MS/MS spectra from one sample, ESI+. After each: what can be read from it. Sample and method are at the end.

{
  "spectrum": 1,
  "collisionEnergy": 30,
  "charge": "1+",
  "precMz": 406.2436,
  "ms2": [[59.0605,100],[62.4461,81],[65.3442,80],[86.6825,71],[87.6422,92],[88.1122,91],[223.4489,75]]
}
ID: Tentative composition C19H36NO8+. A better scan would help confirm this. Much of the strong signal is not assigned to this ion. Observed at 1036 s.

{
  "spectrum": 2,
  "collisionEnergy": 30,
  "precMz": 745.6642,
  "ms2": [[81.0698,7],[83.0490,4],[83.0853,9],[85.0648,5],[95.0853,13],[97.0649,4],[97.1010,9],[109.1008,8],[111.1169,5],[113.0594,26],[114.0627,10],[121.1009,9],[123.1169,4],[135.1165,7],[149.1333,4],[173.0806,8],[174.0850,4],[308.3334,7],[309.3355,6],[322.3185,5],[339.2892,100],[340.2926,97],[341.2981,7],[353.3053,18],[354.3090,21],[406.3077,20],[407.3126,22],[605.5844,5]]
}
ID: By mass alone: 173.0806 C8H13O4+, 135.1165 C10H15+, 121.1009 C9H13+, 113.0594 C6H9O2+, 109.1008 C8H13+, 97.1010 C7H13+, 95.0853 C7H11+, 83.0853 C6H11+, 81.0698 C6H9+. The spectrum may be mixed. Observed at 1034 s.

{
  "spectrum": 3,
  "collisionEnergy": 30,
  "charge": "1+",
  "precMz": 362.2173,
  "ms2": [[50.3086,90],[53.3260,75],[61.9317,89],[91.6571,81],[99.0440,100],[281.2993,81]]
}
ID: Tentative composition C17H32NO7+. A better scan would help confirm this. Much of the strong signal is not assigned to this ion. Observed at 1036 s.

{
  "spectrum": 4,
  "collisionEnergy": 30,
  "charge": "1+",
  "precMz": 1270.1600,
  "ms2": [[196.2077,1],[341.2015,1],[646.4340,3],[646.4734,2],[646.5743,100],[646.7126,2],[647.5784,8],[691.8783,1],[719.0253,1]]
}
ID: The ion is C78H154N2NaO8+. This ion alone may not settle the call. Much of the strong signal is not assigned to this ion. Observed at 1034 s.

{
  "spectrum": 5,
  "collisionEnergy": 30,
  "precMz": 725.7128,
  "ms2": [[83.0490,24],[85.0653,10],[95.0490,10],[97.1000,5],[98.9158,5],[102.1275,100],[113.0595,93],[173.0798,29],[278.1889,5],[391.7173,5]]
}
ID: Tentative formulas, best first: C45H93N2O4+, score 0.32. By mass alone: 113.0595 C6H9O2+, 102.1275 C6H16N+, 95.0490 C6H7O+, 83.0490 C5H7O+. Observed at 1034 s.

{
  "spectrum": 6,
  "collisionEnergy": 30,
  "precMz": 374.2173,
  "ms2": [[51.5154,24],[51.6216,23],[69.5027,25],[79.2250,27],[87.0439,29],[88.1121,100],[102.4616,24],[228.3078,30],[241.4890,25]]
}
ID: Tentative composition C18H32NO7+. A better scan would help confirm this. Much of the strong signal is not assigned to this ion. The spectrum may be mixed. Observed at 1035 s.

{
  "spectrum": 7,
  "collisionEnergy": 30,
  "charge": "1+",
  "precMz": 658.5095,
  "ms2": [[89.0596,100,"C4H9O2+"],[133.0861,61,"C6H13O3+"],[268.2649,26],[268.8276,18],[269.2672,18],[286.2725,19],[338.8546,17],[348.1700,16],[464.3577,16],[640.6215,24]]
}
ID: Tentatively C13-Alcohol-10-ethoxylate, CCCCCCCCCCCCCOCCOCCOCCOCCOCCOCCOCCOCCOCCOCCO or a related isomer (C33H68O11, [M+NH4]+). A better scan would help confirm this. Estimated probability 0.50. Observed at 1036 s.
Possible structures for C33H68O11 [M+NH4]+ (probability): C13-Alcohol-10-ethoxylate, CCCCCCCCCCCCCOCCOCCOCCOCCOCCOCCOCCOCCOCCOCCO, p=0.27; other, p=0.73

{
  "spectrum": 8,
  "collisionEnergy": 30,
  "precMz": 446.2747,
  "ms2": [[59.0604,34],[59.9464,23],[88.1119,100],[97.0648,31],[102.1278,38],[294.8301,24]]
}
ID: By mass alone: 102.1278 C6H16N+, 97.0648 C6H9O+, 88.1119 C5H14N+, 59.0604 C2H7N2+. The spectrum may be mixed. Observed at 1036 s.

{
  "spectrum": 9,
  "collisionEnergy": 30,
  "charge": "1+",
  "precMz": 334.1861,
  "ms2": [[51.1112,50],[99.0431,76,"C5H7O2+"],[113.0597,100,"C6H9O2+"],[122.9032,52],[169.7435,61]]
}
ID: Tentative composition C15H28NO7+. Estimated probability 0.90. Observed at 1034 s.

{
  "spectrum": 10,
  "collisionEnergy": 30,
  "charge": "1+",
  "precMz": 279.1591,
  "ms2": [[60.0073,6],[60.0823,8],[149.0232,100,"C8H5O3+ (loss of C8H18O)"],[163.8455,8],[254.0155,7],[279.1603,8,"C16H23O4+ precursor"]]
}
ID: Tentative composition C16H23O4+. Estimated probability 0.78. Observed at 1036 s.
Possible structures for C16H22O4 [M+H]+ (probability): Dibutyl phthalate, CCCCOC(=O)c1ccccc1C(=O)OCCCC, p=0.26; Octyl hydrogen phthalate, CCCCCCCCOC(=O)c1ccccc1C(=O)O, p=0.04; Diisobutyl phthalate, CC(C)COC(=O)c1ccccc1C(=O)OCC(C)C, p=0.03; other, p=0.67

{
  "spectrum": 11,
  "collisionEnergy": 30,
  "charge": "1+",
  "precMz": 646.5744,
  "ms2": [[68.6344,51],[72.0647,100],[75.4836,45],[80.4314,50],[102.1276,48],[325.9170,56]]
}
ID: The ion is C39H77NNaO4+. This ion alone may not settle the call. Much of the strong signal is not assigned to this ion. Observed at 1035 s.

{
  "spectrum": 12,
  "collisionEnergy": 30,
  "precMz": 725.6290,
  "ms2": [[83.0493,23,"C5H7O+"],[85.0648,9,"C5H9O+"],[95.0488,9,"C6H7O+"],[98.1130,6],[101.9630,5],[102.1276,100],[113.0594,93,"C6H9O2+"],[173.0811,32,"C8H13O4+"],[517.5344,8,"C36H69O+"],[713.8199,7]]
}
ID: Tentative composition C44H85O7+. This ion alone may not settle the call. Estimated probability 0.72. The spectrum may be mixed. Observed at 1035 s.

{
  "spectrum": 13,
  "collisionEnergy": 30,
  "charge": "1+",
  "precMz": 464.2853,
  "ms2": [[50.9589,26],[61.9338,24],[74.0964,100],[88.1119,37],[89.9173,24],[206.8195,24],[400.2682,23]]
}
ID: Tentative formulas, best first: C22H42NO9+, score 0.39. By mass alone: 88.1119 C5H14N+, 74.0964 C4H12N+. The spectrum may be mixed. Observed at 1035 s.

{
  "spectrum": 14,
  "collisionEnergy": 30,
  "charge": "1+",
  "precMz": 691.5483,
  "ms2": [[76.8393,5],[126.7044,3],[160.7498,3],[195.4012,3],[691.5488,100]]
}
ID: The ion is C40H76NaO7+. This ion alone may not settle the call. Observed at 1037 s.

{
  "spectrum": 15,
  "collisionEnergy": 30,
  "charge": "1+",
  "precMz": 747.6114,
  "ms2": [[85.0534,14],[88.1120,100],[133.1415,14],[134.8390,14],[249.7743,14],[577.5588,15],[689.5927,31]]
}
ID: A weak lead: PE O-37:1, C42H84NO7P, [M+H]+. The selected precursor is its M+1 isotope peak. Estimated probability 0.56. Observed at 1034 s.

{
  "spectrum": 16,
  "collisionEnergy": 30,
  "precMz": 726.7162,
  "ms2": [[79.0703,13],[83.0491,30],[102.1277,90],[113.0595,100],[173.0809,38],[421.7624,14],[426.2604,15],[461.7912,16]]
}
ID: By mass alone: 173.0809 C8H13O4+, 113.0595 C6H9O2+, 102.1277 C6H16N+, 83.0491 C5H7O+. Observed at 1035 s.

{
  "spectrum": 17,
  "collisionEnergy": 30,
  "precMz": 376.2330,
  "ms2": [[61.2741,52],[88.1117,100,"C5H14N+"],[105.0920,59],[160.1323,52,"C8H18NO2+"]]
}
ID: Tentative composition C18H34NO7+. A better scan would help confirm this. Estimated probability 0.83. Observed at 1034 s.

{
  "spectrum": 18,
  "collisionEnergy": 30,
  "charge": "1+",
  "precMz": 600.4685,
  "ms2": [[88.1120,24],[89.0598,100,"C4H9O2+"],[133.0860,87,"C6H13O3+"],[161.8833,24],[167.7962,24],[177.1129,26],[202.9887,20],[458.7034,21],[535.8541,19]]
}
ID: The ion is C30H66NO10+. A better scan would help confirm this. Estimated probability 0.98. Observed at 1035 s.

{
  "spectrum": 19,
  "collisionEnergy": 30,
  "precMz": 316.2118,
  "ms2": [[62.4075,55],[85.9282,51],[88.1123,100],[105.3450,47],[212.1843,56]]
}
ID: Tentative composition C16H30NO5+. The spectrum may be mixed. Observed at 1036 s.

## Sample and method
Sample origin: Caenorhabditis elegans
MS platform: Thermo Orbitrap ID-X Tribrid
Study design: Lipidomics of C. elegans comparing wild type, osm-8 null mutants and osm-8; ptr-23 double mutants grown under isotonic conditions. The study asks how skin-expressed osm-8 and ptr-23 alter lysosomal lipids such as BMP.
This injection: genotype: osm-8(dr170) ptr-23(dr180) double mutant; material: whole worms (day 1 adults); time: day 1 adult; medium: NGM plates with OP50, 51 mM NaCl; method: positive mode lipidomics, C18
Project: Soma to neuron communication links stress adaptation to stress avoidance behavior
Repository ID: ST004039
